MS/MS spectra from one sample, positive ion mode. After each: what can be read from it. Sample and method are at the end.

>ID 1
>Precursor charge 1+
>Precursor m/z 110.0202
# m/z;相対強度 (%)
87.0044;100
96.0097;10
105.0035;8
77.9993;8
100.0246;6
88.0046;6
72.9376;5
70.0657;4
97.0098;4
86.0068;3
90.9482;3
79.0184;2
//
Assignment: Probably not a sample metabolite as such: magnesium adduct ion, MgC2H4N3O+. Confidence 0.91. Elutes at 0.1 min.

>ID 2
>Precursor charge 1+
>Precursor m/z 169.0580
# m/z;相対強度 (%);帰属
151.0475;100;C5H8N2NaO2+ (H2O lost)
152.0315;66;C5H7NNaO3+ (NH3 lost)
150.0547;47;
152.0704;25;
124.0869;16;
152.0815;14;
152.0224;13;
84.0448;10;C4H6NO+ (CH4NNaO2 lost)
169.0579;10;C5H10N2NaO3+ precursor
130.0497;9;C5H8NO3+ (H2NNa lost)
109.0762;7;
125.0711;6;
124.0372;6;C4H7NNaO2+ (CH3NO lost)
100.1126;5;
98.9845;5;
96.0687;4;
134.0602;4;
112.0760;4;
126.1027;3;
70.0658;3;
109.0652;3;
87.0446;3;
84.0813;3;
83.0609;2;
153.0351;2;
125.1074;2;
124.1123;2;
97.0763;2;
//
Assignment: Tentatively Glutamine, NC(=O)CCC(N)C(=O)O (C5H10N2O3, [M+Na]+). Confidence 0.58. Elutes at 0.2 min.
Possible structures for C5H10N2O3 [M+Na]+ (probability): Glutamine, NC(=O)CCC(N)C(=O)O 0.58; other 0.42

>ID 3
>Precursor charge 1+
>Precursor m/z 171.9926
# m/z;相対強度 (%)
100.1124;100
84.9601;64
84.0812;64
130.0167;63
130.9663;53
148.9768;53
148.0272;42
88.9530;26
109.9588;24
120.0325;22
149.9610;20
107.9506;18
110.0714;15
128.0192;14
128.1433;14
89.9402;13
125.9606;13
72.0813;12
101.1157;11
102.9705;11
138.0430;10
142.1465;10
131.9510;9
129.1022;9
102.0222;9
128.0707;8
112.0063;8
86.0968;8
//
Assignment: Probably not a sample metabolite as such: iron adduct ion, FeC4H8N2O2+. A better scan would help confirm this. Confidence 0.93. Elutes at 0.2 min.

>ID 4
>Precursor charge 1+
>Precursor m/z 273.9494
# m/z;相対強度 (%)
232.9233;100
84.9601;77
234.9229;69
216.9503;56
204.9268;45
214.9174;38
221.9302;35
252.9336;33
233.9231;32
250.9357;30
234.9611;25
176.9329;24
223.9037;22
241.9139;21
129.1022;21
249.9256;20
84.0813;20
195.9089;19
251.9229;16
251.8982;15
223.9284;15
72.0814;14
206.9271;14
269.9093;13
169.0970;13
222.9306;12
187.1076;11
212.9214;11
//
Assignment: Likely inorganic or metal-containing ion. Confidence 0.80. Elutes at 0.2 min.

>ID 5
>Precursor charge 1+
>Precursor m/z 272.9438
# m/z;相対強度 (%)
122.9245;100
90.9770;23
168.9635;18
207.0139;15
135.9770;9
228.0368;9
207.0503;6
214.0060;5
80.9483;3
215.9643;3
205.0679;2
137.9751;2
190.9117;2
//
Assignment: Likely inorganic or metal-containing ion. Confidence 0.80. Elutes at 0.2 min.

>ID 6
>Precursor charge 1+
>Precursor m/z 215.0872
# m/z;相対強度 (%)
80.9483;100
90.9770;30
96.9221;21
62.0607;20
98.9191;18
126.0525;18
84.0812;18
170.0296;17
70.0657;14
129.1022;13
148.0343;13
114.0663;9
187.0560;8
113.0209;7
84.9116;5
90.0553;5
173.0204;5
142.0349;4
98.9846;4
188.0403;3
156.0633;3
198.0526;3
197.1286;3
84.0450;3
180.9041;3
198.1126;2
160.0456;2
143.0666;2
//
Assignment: Losses from the precursor: C2H7N to 170.0296. Low-mass fragments fit 114.0663 C4H8N3O+, 84.0812 C5H10N+. Possible markers: 84.0812 (lysine or pipecolate immonium). Elutes at 0.2 min.

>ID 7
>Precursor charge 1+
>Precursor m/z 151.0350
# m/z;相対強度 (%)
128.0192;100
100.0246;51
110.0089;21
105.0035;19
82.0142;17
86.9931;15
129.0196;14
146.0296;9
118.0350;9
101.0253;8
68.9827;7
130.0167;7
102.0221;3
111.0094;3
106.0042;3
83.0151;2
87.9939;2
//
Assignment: Probably not a sample metabolite as such: magnesium adduct ion, MgC5H7N2O2+. Confidence 0.79. Elutes at 0.2 min.

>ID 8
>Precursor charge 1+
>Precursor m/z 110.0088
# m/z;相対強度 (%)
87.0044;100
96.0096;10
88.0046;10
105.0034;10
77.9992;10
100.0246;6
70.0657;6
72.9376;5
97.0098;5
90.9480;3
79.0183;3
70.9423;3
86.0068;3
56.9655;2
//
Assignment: Probably not a sample metabolite as such: magnesium adduct ion, MgC3H4NO2+. Confidence 0.94. Elutes at 0.1 min.

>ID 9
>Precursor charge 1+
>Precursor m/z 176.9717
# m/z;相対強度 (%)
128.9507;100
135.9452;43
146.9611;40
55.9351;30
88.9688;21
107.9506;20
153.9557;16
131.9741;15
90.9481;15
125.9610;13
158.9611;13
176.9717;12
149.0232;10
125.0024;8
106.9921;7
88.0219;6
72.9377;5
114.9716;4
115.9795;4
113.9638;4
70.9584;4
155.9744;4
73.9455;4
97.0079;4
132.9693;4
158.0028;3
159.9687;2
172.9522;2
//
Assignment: Likely inorganic or metal-containing ion. Confidence 0.80. Elutes at 0.1 min.

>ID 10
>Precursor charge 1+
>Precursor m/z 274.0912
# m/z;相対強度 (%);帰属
130.0498;100;C5H8NO3+ (C6H8O4 lost)
147.0762;72;
112.9998;53;
121.0284;50;C7H5O2+ (C4H11NO5 lost)
84.0448;43;C4H6NO+ (C7H10O6 lost)
122.0601;33;C7H8NO+ (C4H8O6 lost)
167.0339;29;C8H7O4+ (C3H9NO3 lost)
102.0553;22;C4H8NO2+ (C7H8O5 lost)
90.0553;22;C3H8NO2+ (C8H8O5 lost)
197.0440;22;C9H9O5+ (C2H7NO2 lost)
220.0365;19;C11H8O5+•
176.0374;19;
133.9661;18;
60.0451;16;C2H6NO+
70.0657;16;C4H8N+
101.0713;15;
142.0263;15;C6H6O4+•
172.9517;15;
98.9845;14;
252.9182;14;
178.0084;14;
151.9765;13;
141.0659;13;
177.9923;13;
151.0390;12;C8H7O3+ (C3H9NO4 lost)
97.0287;12;C5H5O2+ (C6H11NO5 lost)
158.0271;11;
196.0600;11;C9H10NO4+ (C2H6O3 lost)
//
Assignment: Ion formula probably C11H16NO7+. Confidence 0.89. Elutes at 0.3 min.
Possible structures (probability): N-acetylneuraminate, CC(=O)NC1C(O)CC(O)(C(=O)O)OC1C(O)C(O)CO as [M+H-2H2O]+ 0.30; 5-N-Acetyl-2-deoxy-2,3-didehydro-neuraminic acid, CC(=O)NC1C(O)C=C(C(=O)O)OC1C(O)C(O)CO as [M+H-H2O]+ 0.11; CC1=NC2C(C=C(C(=O)O)OC2C(O)C(O)CO)O1 as [M+H]+ 0.03; other 0.56

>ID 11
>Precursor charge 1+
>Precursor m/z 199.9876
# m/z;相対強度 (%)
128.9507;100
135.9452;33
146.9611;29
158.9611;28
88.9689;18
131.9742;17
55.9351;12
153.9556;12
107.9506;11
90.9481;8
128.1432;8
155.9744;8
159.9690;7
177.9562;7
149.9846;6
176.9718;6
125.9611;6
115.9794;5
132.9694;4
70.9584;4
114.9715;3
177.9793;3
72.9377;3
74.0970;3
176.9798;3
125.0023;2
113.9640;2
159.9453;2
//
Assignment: Likely inorganic or metal-containing ion. Confidence 0.80. Elutes at 0.1 min.

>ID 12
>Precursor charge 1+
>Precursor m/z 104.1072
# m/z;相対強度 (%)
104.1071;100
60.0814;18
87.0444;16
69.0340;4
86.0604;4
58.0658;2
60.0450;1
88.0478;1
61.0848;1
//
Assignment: Best structure, with high confidence: Choline, C[N+](C)(C)CCO (C5H14NO, [M]+). Elutes at 0.2 min.

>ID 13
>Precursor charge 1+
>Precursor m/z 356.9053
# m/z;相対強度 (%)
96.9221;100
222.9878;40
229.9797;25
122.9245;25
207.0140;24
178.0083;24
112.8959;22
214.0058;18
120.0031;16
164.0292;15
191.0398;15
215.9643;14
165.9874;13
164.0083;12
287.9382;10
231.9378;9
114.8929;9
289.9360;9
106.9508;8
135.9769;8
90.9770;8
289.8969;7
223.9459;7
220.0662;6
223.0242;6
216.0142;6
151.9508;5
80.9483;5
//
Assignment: Likely inorganic or metal-containing ion. Confidence 0.80. Elutes at 0.2 min.

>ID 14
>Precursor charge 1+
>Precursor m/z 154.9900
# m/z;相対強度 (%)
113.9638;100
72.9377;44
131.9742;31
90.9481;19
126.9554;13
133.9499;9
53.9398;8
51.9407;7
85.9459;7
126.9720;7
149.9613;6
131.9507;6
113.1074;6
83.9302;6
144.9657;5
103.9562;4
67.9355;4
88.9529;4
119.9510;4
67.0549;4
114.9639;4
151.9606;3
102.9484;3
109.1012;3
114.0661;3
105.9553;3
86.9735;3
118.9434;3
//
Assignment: Likely inorganic or metal-containing ion. Confidence 0.80. Elutes at 0.1 min.

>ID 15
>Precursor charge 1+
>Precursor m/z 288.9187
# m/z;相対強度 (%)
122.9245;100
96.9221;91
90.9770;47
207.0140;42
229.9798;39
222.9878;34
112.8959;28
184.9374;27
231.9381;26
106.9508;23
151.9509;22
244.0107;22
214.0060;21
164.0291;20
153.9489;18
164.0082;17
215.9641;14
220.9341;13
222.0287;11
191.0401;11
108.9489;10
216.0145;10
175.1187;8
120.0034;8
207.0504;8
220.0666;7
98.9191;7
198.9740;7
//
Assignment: Likely inorganic or metal-containing ion. Confidence 0.80. Elutes at 0.2 min.

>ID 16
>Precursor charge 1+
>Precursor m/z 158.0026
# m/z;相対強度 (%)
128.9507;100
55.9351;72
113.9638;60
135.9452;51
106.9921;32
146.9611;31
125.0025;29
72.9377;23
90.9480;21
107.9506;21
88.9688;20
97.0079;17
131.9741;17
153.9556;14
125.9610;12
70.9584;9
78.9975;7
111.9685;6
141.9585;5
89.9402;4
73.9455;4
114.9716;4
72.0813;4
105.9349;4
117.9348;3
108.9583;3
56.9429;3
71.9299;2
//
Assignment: Likely inorganic or metal-containing ion. Confidence 0.80. Elutes at 0.1 min.

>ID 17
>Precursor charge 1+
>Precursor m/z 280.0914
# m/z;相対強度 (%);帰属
221.0181;100;C5H11NaO6P+ (C3H9N lost)
104.1072;85;C5H14NO+ (C3H6NaO5P lost)
280.0914;43;C8H20NNaO6P+ precursor
222.0296;18;
86.0968;17;C5H12N+ (C3H8NaO6P lost)
245.9537;17;
207.0139;12;
150.0772;12;
262.0915;9;
81.0340;9;C5H5O+ (C3H15NNaO5P lost)
112.8958;8;
244.0107;7;
180.0651;6;
184.9374;6;
96.9221;6;
130.0498;6;C5H8NO3+ (C3H12NaO3P lost)
97.0287;6;C5H5O2+ (C3H15NNaO4P lost)
244.0811;5;
176.0405;5;
206.0548;5;C5H14NNaO4P+ (C3H6O2 lost)
262.1277;5;
165.9872;4;CH6NNaO5P+ (C7H14O lost)
146.9816;4;C2H5NaO4P+ (C6H15NO2 lost)
214.0058;4;
162.9554;4;
105.1105;4;
226.0706;4;
222.9876;4;
//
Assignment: Tentatively Glycero-3-phosphocholine, C[N+](C)(C)CCOP(=O)([O-])OCC(O)CO (C8H20NO6P, [M+Na]+). Likely class: Glycerophospholipids. Confidence 0.56. Elutes at 0.2 min.
Possible structures for C8H20NO6P [M+Na]+ (probability): Glycero-3-phosphocholine, C[N+](C)(C)CCOP(=O)([O-])OCC(O)CO 0.56; beta-glycerylphosphocholine, C[N+](C)(C)CCOP(=O)([O-])OC(CO)CO 0.05; other 0.39

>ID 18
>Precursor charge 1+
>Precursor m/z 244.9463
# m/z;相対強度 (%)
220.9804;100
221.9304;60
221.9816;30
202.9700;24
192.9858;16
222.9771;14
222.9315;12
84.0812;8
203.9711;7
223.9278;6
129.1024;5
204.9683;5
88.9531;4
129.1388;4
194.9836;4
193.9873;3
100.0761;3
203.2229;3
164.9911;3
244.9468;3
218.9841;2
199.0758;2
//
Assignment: Likely inorganic or metal-containing ion. Confidence 0.80. Elutes at 0.2 min.

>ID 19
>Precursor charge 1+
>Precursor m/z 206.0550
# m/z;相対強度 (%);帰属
146.9815;100;C2H5NaO4P+ (C3H9N lost)
60.0815;33;C3H10N+ (C2H4NaO4P lost)
206.0550;30;C5H14NNaO4P+ precursor
86.0968;23;C5H12N+ (H2NaO4P lost)
146.0268;21;
85.0288;19;
162.0580;15;
100.0218;14;
148.0424;13;
86.0322;12;
84.0448;9;C4H6NO+ (CH8NaO3P lost)
104.0709;7;
160.0966;6;
142.0861;6;
102.0374;5;
170.0807;5;
130.0497;4;
87.0445;3;
142.0319;3;
61.0848;3;
102.0552;3;
147.0304;3;
58.9957;3;
72.0813;3;
105.0007;3;
147.9847;3;
146.0526;2;
100.0759;2;
//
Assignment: Likely formula C5H14NO4P ([M+Na]+, ion C5H14NNaO4P+). A better scan would help confirm this. Confidence 0.71. Elutes at 0.3 min.
Possible structures for C5H14NO4P [M+Na]+ (probability): Phosphocholine, C[N+](C)(C)CCOP(=O)([O-])O 0.20; other 0.80

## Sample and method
Sample origin: Homo sapiens
Acquired on: Q Exactive
Study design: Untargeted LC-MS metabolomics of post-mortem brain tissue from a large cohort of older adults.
Material: brain tissue
Data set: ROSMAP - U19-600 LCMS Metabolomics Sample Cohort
